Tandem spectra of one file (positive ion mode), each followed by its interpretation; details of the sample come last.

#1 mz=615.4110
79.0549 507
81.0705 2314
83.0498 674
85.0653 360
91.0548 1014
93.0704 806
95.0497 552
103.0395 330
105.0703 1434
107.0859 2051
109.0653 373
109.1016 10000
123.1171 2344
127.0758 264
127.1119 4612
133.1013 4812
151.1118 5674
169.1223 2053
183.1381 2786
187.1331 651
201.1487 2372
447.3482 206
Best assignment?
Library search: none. Ranked ion formulas (unconfirmed): C33H59O10+, score 0.76. If right, neutral C33H58O10, [M+H]+. Assuming C33H59O10+: assigned ions: 201.1487 C11H21O3+, 187.1331 C10H19O3+, 183.1381 C11H19O2+, 169.1223 C10H17O2+, 151.1118 C10H15O+, 133.1013 C10H13+, 127.1119 C8H15O+, 123.1171 C9H15+, 109.1016 C8H13+, 107.0859 C8H11+, 105.0703 C8H9+, 95.0497 C6H7O+, 93.0704 C7H9+, 91.0548 C7H7+, 83.0498 C5H7O+, 81.0705 C6H9+, 79.0549 C6H7+. Observed at 12.9 min.

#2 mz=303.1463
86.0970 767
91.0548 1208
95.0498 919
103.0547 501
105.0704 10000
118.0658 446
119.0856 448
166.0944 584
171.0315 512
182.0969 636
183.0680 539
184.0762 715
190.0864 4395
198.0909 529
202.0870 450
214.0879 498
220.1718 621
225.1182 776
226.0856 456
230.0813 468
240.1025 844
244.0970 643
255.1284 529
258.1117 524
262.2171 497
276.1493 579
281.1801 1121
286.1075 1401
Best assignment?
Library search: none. No formula scored well. Low-mass fragments fit 105.0704 C8H9+, 103.0547 C8H7+, 95.0498 C6H7O+, 91.0548 C7H7+, 86.0970 C5H12N+. Observed at 12.6 min.

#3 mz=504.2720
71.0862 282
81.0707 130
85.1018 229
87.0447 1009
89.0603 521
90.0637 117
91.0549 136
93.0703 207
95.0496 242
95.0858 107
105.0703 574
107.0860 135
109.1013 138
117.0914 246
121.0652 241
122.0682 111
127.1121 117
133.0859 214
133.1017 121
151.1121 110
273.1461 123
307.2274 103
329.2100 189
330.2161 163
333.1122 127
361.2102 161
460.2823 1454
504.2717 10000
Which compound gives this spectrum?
C29H39NNaO5+; most likely C29H39NO5 as [M+Na]+. No structure assigned. This ion alone may not settle the call. Estimated probability 0.70. Observed at 13.0 min.
Peak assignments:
71.0862 C5H11+
81.0707 C6H9+
85.1018 C6H13+
87.0447 C4H7O2+
91.0549 C7H7+
93.0703 C7H9+
95.0496 C6H7O+
95.0858 C7H11+
105.0703 C8H9+
107.0860 C8H11+
109.1013 C8H13+
117.0914 C6H13O2+
121.0652 C8H9O+
127.1121 C8H15O+
133.1017 C10H13+
151.1121 C10H15O+
273.1461 C15H22NaO3+
307.2274 C19H31O3+ (loss of C10H8NNaO2)
329.2100 C19H30NaO3+ (loss of C10H9NO2)
460.2823 C28H39NNaO3+ (loss of CO2)
504.2717 C29H39NNaO5+ (precursor)

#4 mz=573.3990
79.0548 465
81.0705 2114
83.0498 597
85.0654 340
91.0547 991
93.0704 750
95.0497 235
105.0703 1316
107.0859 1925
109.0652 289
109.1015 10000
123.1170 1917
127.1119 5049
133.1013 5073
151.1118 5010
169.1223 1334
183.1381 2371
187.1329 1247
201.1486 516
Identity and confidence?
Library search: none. Ranked ion formulas (unconfirmed): C31H57O9+, score 0.73. If right, neutral C31H56O9, [M+H]+. Assuming C31H57O9+: assigned ions: 201.1486 C11H21O3+, 187.1329 C10H19O3+, 183.1381 C11H19O2+, 169.1223 C10H17O2+, 151.1118 C10H15O+, 133.1013 C10H13+, 127.1119 C8H15O+, 123.1170 C9H15+, 109.1015 C8H13+, 107.0859 C8H11+, 105.0703 C8H9+, 93.0704 C7H9+, 91.0547 C7H7+, 83.0498 C5H7O+, 81.0705 C6H9+, 79.0548 C6H7+. Observed at 12.6 min.

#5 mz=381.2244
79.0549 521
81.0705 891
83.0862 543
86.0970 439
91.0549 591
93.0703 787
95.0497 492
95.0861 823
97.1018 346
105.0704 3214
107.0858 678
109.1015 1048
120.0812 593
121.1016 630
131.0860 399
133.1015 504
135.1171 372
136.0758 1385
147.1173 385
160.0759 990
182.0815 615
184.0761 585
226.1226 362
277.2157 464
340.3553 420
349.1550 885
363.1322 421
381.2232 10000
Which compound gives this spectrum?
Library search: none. No formula scored well. Low-mass fragments fit 147.1173 C11H15+, 136.0758 C8H10NO+, 135.1171 C10H15+, 133.1015 C10H13+, 131.0860 C10H11+, 121.1016 C9H13+, 120.0812 C8H10N+, 109.1015 C8H13+, 107.0858 C8H11+, 105.0704 C8H9+, 97.1018 C7H13+, 95.0861 C7H11+, 95.0497 C6H7O+, 93.0703 C7H9+, 91.0549 C7H7+, 86.0970 C5H12N+, 83.0862 C6H11+, 81.0705 C6H9+, 79.0549 C6H7+. Observed at 12.8 min.

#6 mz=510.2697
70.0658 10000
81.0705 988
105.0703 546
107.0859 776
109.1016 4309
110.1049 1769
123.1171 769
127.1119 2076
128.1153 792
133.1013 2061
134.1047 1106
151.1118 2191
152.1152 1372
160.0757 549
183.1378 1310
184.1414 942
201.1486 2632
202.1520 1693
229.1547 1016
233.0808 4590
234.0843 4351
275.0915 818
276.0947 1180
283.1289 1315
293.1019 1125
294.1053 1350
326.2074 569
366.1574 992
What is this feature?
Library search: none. No formula scored well. Low-mass fragments fit 160.0757 C10H10NO+, 151.1118 C10H15O+, 133.1013 C10H13+, 127.1119 C8H15O+, 123.1171 C9H15+, 109.1016 C8H13+, 107.0859 C8H11+, 105.0703 C8H9+, 81.0705 C6H9+, 70.0658 C4H8N+. Observed at 12.9 min.

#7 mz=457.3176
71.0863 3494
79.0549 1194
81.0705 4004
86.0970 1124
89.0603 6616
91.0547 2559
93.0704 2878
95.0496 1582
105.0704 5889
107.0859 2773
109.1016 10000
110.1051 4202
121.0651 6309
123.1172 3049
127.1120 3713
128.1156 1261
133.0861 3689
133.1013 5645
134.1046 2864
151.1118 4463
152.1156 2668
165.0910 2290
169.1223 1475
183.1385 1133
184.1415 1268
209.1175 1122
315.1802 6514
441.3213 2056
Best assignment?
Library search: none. No formula scored well. Low-mass fragments fit 151.1118 C10H15O+, 133.1013 C10H13+, 133.0861 C6H13O3+, 127.1120 C8H15O+, 123.1172 C9H15+, 121.0651 C8H9O+, 109.1016 C8H13+, 107.0859 C8H11+, 105.0704 C8H9+, 95.0496 C6H7O+, 93.0704 C7H9+, 91.0547 C7H7+, 89.0603 C4H9O2+, 86.0970 C5H12N+, 81.0705 C6H9+, 79.0549 C6H7+, 71.0863 C5H11+. Observed at 12.7 min.

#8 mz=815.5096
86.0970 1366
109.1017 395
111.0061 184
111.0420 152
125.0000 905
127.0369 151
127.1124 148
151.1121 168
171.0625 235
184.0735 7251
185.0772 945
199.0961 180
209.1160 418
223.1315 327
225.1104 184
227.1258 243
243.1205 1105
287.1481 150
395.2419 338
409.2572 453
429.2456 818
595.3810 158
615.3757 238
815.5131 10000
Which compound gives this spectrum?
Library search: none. No formula scored well. Low-mass fragments fit 109.1017 C8H13+, 86.0970 C5H12N+. Observed at 12.8 min.

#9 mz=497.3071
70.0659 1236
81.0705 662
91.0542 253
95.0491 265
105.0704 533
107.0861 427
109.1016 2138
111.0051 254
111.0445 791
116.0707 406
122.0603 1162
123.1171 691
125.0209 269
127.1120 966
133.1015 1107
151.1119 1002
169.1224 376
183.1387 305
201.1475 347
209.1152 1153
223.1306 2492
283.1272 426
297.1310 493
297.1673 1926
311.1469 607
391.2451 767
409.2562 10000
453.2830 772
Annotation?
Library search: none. No formula scored well. Low-mass fragments fit 151.1119 C10H15O+, 133.1015 C10H13+, 127.1120 C8H15O+, 123.1171 C9H15+, 122.0603 C7H8NO+, 111.0445 C6H7O2+, 109.1016 C8H13+, 105.0704 C8H9+, 81.0705 C6H9+, 70.0659 C4H8N+. Observed at 12.7 min.

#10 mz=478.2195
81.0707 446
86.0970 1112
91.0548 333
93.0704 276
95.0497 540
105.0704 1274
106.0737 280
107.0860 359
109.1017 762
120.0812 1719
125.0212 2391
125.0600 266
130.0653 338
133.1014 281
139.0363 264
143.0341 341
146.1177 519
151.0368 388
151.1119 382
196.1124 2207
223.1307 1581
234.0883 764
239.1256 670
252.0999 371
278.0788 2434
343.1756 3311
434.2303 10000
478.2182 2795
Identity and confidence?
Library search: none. No formula scored well. Precursor loses CO2 to 434.2303. Low-mass fragments fit 146.1177 C7H16NO2+, 120.0812 C8H10N+, 109.1017 C8H13+, 105.0704 C8H9+, 95.0497 C6H7O+, 86.0970 C5H12N+. Observed at 12.9 min.

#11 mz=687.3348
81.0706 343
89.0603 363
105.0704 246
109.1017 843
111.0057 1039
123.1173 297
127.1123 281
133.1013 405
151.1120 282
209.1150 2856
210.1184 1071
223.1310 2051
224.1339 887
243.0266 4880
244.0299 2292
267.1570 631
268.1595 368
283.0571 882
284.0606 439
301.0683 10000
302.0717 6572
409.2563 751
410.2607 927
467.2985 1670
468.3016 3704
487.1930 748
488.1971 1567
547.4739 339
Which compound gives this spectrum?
Best ion formula, uncertain: C35H52NaO12+. Estimated probability 0.60. Observed at 12.9 min.
Peak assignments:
109.1017 C8H13+
111.0057 C3H4NaO3+
133.1013 C10H13+
209.1150 C10H18NaO3+
223.1310 C11H20NaO3+
243.0266 C11H8NaO5+
267.1570 C13H24NaO4+
301.0683 C14H14NaO6+
409.2563 C21H38NaO6+
467.2985 C24H44NaO7+

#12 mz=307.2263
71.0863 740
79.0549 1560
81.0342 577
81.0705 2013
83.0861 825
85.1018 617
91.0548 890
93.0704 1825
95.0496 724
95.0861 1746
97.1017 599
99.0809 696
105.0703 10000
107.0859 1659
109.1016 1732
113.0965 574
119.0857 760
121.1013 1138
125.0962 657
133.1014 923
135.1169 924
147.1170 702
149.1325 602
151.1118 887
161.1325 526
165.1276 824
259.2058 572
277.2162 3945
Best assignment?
A weak lead: MG 16:3, C19H32O4, [M+H-H2O]+. Estimated probability 0.54. Observed at 12.5 min.
Peak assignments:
71.0863 C5H11+
79.0549 C6H7+
81.0342 C5H5O+
81.0705 C6H9+
83.0861 C6H11+
85.1018 C6H13+
91.0548 C7H7+
93.0704 C7H9+
95.0496 C6H7O+
95.0861 C7H11+
97.1017 C7H13+
99.0809 C6H11O+
105.0703 C8H9+
107.0859 C8H11+
109.1016 C8H13+ (loss of C11H18O3)
113.0965 C7H13O+ (loss of C12H18O2)
119.0857 C9H11+ (loss of C10H20O3)
121.1013 C9H13+ (loss of C10H18O3)
125.0962 C8H13O+ (loss of C11H18O2)
133.1014 C10H13+ (loss of C9H18O3)
135.1169 C10H15+ (loss of C9H16O3)
147.1170 C11H15+ (loss of C8H16O3)
149.1325 C11H17+ (loss of C8H14O3)
151.1118 C10H15O+ (loss of C9H16O2)
161.1325 C12H17+ (loss of C7H14O3)
165.1276 C11H17O+ (loss of C8H14O2)
259.2058 C18H27O+ (loss of CH4O2)
277.2162 C18H29O2+ (loss of CH2O)

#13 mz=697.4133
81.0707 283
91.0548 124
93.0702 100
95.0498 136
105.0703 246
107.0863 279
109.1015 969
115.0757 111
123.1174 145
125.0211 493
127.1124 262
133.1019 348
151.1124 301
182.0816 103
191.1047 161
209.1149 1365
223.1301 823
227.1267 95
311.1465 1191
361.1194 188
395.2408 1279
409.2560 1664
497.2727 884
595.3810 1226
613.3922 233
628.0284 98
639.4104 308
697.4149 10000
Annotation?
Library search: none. No formula scored well. Low-mass fragments fit 151.1124 C10H15O+, 133.1019 C10H13+, 127.1124 C8H15O+, 123.1174 C9H15+, 115.0757 C6H11O2+, 109.1015 C8H13+, 107.0863 C8H11+, 105.0703 C8H9+, 95.0498 C6H7O+, 93.0702 C7H9+, 91.0548 C7H7+, 81.0707 C6H9+. Observed at 12.8 min.

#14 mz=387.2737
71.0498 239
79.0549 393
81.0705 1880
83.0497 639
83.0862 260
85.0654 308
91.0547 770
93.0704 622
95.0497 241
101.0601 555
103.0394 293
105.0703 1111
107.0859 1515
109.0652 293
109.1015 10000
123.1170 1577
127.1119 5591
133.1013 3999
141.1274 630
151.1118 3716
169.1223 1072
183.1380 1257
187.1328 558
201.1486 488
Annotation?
Best ion formula, uncertain: C21H39O6+. Estimated probability 0.65. Observed at 12.6 min.
Peak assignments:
81.0705 C6H9+
83.0497 C5H7O+
91.0547 C7H7+
93.0704 C7H9+
101.0601 C5H9O2+
105.0703 C8H9+
107.0859 C8H11+
109.1015 C8H13+
123.1170 C9H15+
127.1119 C8H15O+
133.1013 C10H13+
141.1274 C9H17O+
151.1118 C10H15O+
169.1223 C10H17O2+
183.1380 C11H19O2+
187.1328 C10H19O3+
201.1486 C11H21O3+ (loss of C10H18O3)

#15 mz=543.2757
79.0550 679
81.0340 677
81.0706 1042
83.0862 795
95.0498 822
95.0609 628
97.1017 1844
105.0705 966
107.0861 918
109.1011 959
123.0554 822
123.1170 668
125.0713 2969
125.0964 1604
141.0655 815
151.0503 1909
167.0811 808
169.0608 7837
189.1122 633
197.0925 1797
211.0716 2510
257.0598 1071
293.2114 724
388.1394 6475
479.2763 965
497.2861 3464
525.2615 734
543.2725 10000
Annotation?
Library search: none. No formula scored well. Low-mass fragments fit 169.0608 C7H9N2O3+, 125.0964 C8H13O+, 125.0713 C6H9N2O+, 123.1170 C9H15+, 123.0554 C6H7N2O+, 109.1011 C8H13+, 107.0861 C8H11+, 105.0705 C8H9+, 97.1017 C7H13+, 95.0609 C5H7N2+, 95.0498 C6H7O+, 83.0862 C6H11+, 81.0706 C6H9+, 81.0340 C5H5O+. Observed at 12.6 min.

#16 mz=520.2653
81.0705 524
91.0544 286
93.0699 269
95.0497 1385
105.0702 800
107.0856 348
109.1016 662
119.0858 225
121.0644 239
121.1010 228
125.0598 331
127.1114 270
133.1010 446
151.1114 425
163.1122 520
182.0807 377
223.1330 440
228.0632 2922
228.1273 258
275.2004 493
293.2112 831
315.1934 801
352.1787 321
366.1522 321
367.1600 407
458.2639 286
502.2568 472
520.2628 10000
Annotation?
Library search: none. No formula scored well. Precursor loses H2O to 502.2568. Low-mass fragments fit 163.1122 C11H15O+, 133.1010 C10H13+, 125.0598 C7H9O2+, 121.1010 C9H13+, 119.0858 C9H11+, 109.1016 C8H13+, 107.0856 C8H11+, 105.0702 C8H9+, 95.0497 C6H7O+, 93.0699 C7H9+, 91.0544 C7H7+, 81.0705 C6H9+. Observed at 12.5 min.

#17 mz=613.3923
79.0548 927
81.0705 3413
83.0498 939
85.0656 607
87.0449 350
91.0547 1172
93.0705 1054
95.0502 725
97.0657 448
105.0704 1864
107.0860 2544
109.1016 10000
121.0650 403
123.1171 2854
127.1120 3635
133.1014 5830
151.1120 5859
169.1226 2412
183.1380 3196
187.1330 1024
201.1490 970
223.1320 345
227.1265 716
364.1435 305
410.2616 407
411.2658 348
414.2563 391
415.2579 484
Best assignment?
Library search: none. No formula scored well. Low-mass fragments fit 169.1226 C10H17O2+, 151.1120 C10H15O+, 133.1014 C10H13+, 127.1120 C8H15O+, 123.1171 C9H15+, 109.1016 C8H13+, 107.0860 C8H11+, 105.0704 C8H9+, 93.0705 C7H9+, 91.0547 C7H7+, 83.0498 C5H7O+, 81.0705 C6H9+, 79.0548 C6H7+. Observed at 12.8 min.

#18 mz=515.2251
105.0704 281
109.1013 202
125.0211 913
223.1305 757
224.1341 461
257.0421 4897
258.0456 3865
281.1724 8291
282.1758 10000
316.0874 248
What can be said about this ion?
Best ion formula, uncertain: C26H36NaO9+. Estimated probability 0.51. Observed at 12.9 min.
Peak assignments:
125.0211 C4H6NaO3+
223.1305 C11H20NaO3+
257.0421 C12H10NaO5+
281.1724 C14H26NaO4+

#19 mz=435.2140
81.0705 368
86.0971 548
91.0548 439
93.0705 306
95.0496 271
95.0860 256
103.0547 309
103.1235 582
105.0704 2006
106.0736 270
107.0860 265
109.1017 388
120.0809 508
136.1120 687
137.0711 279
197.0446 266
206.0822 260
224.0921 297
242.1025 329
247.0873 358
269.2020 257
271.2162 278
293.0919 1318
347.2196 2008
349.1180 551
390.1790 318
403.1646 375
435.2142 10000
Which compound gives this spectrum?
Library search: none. Ranked ion formulas (unconfirmed): C23H27N6O3+, score 0.12. Low-mass fragments fit 137.0711 C7H9N2O+, 136.1120 C9H14N+, 120.0809 C8H10N+, 109.1017 C8H13+, 107.0860 C8H11+, 105.0704 C8H9+, 103.1235 C5H15N2+, 103.0547 C8H7+, 95.0860 C7H11+, 95.0496 C6H7O+, 93.0705 C7H9+, 91.0548 C7H7+, 86.0971 C5H12N+, 81.0705 C6H9+. Observed at 12.8 min.

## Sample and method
Organism listed for the study: Streptomyces
Instrument: Q Exactive
Genotype: wild type
Extract: methanol
Data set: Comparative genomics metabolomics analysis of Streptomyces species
